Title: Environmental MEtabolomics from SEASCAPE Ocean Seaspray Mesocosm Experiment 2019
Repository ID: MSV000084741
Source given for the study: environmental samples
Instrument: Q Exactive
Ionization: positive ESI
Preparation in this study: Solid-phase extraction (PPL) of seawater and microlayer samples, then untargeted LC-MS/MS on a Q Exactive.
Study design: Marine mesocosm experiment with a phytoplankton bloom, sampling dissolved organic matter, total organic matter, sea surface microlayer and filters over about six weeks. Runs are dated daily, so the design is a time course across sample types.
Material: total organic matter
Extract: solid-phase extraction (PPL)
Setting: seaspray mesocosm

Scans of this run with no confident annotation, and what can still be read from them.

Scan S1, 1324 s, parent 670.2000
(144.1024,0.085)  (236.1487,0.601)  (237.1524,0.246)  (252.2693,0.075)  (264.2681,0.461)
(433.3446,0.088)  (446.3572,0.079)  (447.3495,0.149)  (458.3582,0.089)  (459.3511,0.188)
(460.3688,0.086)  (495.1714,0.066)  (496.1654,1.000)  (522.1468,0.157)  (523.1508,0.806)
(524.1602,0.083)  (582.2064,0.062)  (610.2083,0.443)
Formula candidates: C26H40NO17S+ 0.78. Under C26H40NO17S+: main product ions: 524.1602 C20H30NO15+, 522.1468 C17H32NO15S+, 496.1654 C19H30NO14+, 495.1714 C20H31O14+, 264.2681 C18H34N+, 236.1487 C10H22NO5+. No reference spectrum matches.

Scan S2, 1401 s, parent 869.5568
(58.9243,0.028)  (274.2712,0.027)  (292.8940,0.029)  (325.6738,0.027)  (328.6765,0.025)
(372.9975,0.027)  (459.2166,0.115)  (520.2645,0.027)  (532.2578,0.025)  (533.2538,1.000) [C33H33N4O3+]
(577.2638,0.041)  (592.2676,0.334) [C35H36N4O5+•]  (593.1998,0.077)  (593.2751,0.841) [C35H37N4O5+]  (651.4559,0.025)
(686.8591,0.028)  (811.2645,0.029)  (845.4255,0.029)
Ion formula probably C55H73N4O5+. (p = 0.51).
Candidates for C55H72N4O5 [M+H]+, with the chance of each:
  C=Cc1c(C)c2cc3nc(c4c5[nH]c(cc6nc(cc1[nH]2)C(C)=C6CC)c(C)c5C(=O)C4C(=O)OC)C(CCC(=O)OCC=C(C)CCC=C(C)CCCC(C)CCCC(C)C)C3C (in silico) (0.13)
  other (0.87)

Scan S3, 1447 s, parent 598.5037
(67.0543,0.026)  (69.0695,0.039)  (81.0700,0.046) [C6H9+]  (81.9623,0.028)  (90.0547,1.000) [C3H8NO2+]
(93.0699,0.026)  (95.0857,0.073) [C7H11+]  (97.1013,0.067) [C7H13+]  (107.0857,0.048) [C8H11+]  (109.1012,0.029)
(121.1014,0.111) [C9H13+]  (135.1171,0.071) [C10H15+]  (149.1324,0.030)  (233.2263,0.037)  (280.2628,0.104) [C18H34NO+]
(295.2292,0.026)  (340.2849,0.090) [C20H38NO3+]  (408.2636,0.026)
Likely formula C35H67NO6 ([M+H]+, ion C35H68NO6+). (p = 0.79)

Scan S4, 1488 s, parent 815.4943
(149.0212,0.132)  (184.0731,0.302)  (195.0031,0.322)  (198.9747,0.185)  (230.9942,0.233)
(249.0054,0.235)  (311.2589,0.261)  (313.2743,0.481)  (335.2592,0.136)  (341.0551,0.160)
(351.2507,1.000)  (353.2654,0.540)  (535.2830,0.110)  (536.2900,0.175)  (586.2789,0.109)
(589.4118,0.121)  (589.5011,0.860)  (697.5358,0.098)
No formula scored well. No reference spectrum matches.
